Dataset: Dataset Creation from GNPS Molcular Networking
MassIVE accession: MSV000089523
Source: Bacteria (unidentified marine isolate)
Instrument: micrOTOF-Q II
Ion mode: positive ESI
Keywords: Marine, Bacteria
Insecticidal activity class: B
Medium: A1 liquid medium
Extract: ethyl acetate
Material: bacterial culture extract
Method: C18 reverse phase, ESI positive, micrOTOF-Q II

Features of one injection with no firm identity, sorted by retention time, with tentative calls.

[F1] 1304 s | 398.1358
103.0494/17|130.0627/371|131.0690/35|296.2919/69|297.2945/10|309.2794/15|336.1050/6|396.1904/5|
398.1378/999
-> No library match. Candidate ion formulas, none certain: C20H20N3O6+, score 0.11.

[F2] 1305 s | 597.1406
267.0644/62 <C16H11O4+>|279.0596/52|285.0715/999|286.0782/190|295.0812/53 <C14H15O7+>|297.0757/756 <C17H13O5+>|298.0753/136|299.0755/54 <C13H15O8+>|
301.0666/217|307.2654/59|313.0672/216 <C17H13O6+>|314.0732/45|371.2235/50|579.1235/207 <C33H23O10+ (H2O lost)>|580.1162/61|581.1427/193|
595.4346/45|597.1335/296 <precursor>
-> Best ion formula, uncertain: C33H25O11+.
Structure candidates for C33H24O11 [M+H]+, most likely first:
- Cc1cc(=O)c2c(Cc3cc(O)c(Cc4c(O)cc(Cc5cc(=O)c6c(C)cc(O)cc6o5)oc4=O)c(=O)o3)cccc2o1 (0.31)
- Cc1cc(=O)c2c(Cc3cc(O)c(Cc4c(O)cc(C(O)c5cccc6oc(C)cc(=O)c56)oc4=O)c(=O)o3)cccc2o1 (in silico) (0.03)
- something else (0.66)

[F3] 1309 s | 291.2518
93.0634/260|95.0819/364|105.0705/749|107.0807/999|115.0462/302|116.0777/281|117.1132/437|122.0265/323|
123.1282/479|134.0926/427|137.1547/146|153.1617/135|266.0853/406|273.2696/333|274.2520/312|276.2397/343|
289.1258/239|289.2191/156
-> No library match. Formula: undetermined. Small ions: 117.1132 C4H13N4+.

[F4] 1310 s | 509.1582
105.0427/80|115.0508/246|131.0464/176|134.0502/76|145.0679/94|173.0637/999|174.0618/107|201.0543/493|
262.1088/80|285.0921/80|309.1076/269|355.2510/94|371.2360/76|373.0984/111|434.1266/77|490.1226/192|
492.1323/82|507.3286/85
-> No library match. Candidate ion formulas, none certain: C23H29N2O9S+, score 0.26.

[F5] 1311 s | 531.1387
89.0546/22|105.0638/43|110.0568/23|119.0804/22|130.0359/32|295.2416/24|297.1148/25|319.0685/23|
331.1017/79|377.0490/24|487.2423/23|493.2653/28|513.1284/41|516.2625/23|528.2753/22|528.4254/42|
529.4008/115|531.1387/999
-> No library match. Formula: undetermined. Precursor loses H2O to 513.1284. Small ions: 105.0638 C3H9N2O2+.

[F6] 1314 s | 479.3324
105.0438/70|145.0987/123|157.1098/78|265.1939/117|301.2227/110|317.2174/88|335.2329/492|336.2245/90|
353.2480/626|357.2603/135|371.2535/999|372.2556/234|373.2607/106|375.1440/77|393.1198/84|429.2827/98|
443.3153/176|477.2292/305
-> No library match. Formula: undetermined.

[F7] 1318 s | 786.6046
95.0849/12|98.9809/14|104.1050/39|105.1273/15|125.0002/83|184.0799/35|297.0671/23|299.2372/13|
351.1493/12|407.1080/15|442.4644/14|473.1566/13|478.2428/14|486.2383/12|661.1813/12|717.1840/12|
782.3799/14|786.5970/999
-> Best ion formula, uncertain: C44H85NO8P+.

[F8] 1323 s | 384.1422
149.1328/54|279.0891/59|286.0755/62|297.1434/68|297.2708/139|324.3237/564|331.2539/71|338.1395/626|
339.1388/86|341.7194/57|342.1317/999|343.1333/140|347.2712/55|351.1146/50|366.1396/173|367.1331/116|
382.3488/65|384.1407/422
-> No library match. Formula: undetermined. Precursor loses C2H2O to 342.1317. Small ions: 149.1328 C11H17+.

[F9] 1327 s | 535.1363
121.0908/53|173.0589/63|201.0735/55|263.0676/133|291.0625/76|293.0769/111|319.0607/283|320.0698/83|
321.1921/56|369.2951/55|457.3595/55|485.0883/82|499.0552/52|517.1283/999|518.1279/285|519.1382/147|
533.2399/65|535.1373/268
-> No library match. Candidate ion formulas, none certain: C24H27N2O10S+, score 0.08.

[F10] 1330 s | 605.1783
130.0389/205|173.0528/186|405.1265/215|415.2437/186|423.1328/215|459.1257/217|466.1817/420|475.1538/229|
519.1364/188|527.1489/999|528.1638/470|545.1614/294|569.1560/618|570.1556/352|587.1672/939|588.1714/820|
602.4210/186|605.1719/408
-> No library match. Formula: undetermined. Precursor loses H2O to 587.1672, 2 H2O to 569.1560.

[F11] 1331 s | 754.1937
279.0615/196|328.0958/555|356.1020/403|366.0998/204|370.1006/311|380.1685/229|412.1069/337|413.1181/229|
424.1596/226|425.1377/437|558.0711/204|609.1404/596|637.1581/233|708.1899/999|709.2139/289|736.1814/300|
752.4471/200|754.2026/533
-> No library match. Candidate ion formulas, none certain: C36H36NO17+, score 0.51. The first would be C36H35NO17 as [M+H]+. Assuming C36H36NO17+: fragments: 736.1814 C36H34NO16+, 708.1899 C35H34NO15+, 637.1581 C32H29O14+, 558.0711 C21H20NO17+, 380.1685 C19H26NO7+, 366.0998 C13H20NO11+, 328.0958 C21H14NO3+, 279.0615 C17H11O4+. Precursor loses H2O to 736.1814, CH2O2 to 708.1899.

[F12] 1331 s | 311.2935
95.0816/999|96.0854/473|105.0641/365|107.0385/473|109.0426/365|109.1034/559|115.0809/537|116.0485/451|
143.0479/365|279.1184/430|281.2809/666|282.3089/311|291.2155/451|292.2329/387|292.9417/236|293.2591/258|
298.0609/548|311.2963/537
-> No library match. Formula: undetermined. Precursor loses CH2O to 281.2809. Small ions: 105.0641 C3H9N2O2+.

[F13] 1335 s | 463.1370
105.0655/51|116.0761/30|117.0628/45|173.0572/27|266.0964/79|267.0584/67|269.1927/26|278.0699/26|
285.0764/999 <C16H13O5+>|286.0805/116|297.0741/591|298.1033/27|303.0941/37|322.1439/271|331.0696/27|354.2431/26|
440.0963/25|445.1208/43 <C24H22NaO7+ (H2O lost)>
-> Best ion formula, uncertain: C24H24NaO8+.

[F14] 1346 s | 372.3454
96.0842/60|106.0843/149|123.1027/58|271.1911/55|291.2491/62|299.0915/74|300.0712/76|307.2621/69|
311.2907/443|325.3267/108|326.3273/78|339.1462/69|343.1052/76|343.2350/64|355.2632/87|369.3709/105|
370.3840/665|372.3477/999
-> Best ion formula, uncertain: C22H46NO3+. The call may need more than this one scan.

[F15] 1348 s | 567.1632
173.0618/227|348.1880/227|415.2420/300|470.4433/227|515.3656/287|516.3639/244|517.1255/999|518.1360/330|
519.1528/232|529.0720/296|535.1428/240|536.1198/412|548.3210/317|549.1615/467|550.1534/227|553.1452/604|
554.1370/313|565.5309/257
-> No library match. Formula: undetermined. Precursor loses CH5N to 536.1198, CH4S to 519.1528.

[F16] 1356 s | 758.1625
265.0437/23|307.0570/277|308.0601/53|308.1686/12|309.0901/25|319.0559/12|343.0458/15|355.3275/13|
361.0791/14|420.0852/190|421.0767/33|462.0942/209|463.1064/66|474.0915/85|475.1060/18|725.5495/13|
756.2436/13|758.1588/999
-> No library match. Candidate ion formulas, none certain: C27H36NO24+, score 0.12.

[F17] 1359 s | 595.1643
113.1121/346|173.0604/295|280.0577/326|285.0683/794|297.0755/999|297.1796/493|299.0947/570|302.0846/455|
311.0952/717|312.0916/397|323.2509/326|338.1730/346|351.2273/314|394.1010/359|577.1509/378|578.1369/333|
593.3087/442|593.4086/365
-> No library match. Formula: undetermined. Precursor loses NH3 to 578.1369, H2O to 577.1509.

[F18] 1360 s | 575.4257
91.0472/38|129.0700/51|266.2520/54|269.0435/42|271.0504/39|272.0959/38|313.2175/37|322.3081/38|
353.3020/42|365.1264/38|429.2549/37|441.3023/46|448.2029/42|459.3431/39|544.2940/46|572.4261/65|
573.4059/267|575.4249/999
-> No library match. Formula: undetermined. Small ions: 129.0700 C10H9+.

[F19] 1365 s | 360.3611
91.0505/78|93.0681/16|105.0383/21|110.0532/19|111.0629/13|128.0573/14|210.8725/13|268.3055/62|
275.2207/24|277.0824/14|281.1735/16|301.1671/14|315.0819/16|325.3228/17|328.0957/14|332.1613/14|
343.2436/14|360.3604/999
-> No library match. Formula: undetermined. Precursor loses H2O + NH3 to 325.3228.

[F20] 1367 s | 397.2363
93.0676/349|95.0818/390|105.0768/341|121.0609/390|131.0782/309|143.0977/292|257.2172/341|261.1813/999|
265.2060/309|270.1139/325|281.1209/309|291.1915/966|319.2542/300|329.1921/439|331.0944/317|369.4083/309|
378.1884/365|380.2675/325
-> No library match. Formula: undetermined.

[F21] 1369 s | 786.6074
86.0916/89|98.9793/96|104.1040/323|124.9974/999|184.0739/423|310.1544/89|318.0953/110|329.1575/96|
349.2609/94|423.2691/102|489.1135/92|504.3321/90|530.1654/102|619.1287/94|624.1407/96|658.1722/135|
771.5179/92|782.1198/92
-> Best ion formula, uncertain: C44H85NO8P+.

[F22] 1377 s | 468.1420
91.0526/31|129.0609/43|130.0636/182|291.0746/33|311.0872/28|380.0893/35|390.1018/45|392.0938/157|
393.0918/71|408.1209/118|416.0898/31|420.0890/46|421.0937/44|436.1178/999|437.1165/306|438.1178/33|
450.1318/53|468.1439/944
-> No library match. Candidate ion formulas, none certain: C20H26N3O8S+, score 0.14. Precursor loses C2H4O2 to 408.1209.

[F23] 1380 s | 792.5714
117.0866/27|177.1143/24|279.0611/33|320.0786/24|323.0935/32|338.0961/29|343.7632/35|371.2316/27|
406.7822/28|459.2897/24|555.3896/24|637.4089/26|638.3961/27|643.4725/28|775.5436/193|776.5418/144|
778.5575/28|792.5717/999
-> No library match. Formula: undetermined. Precursor loses NH3 to 775.5436.

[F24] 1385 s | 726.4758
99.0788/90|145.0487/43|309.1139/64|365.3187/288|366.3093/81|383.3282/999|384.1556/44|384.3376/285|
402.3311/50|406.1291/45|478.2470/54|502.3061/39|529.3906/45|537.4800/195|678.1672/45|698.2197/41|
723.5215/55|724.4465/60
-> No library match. Candidate ion formulas, none certain: C46H64NO6+, score 0.10.

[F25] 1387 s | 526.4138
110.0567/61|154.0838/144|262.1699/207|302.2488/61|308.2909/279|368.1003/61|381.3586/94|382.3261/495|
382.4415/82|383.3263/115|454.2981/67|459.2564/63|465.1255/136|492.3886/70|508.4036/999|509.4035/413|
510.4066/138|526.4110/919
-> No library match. Formula: undetermined. Precursor loses H2O to 508.4036.
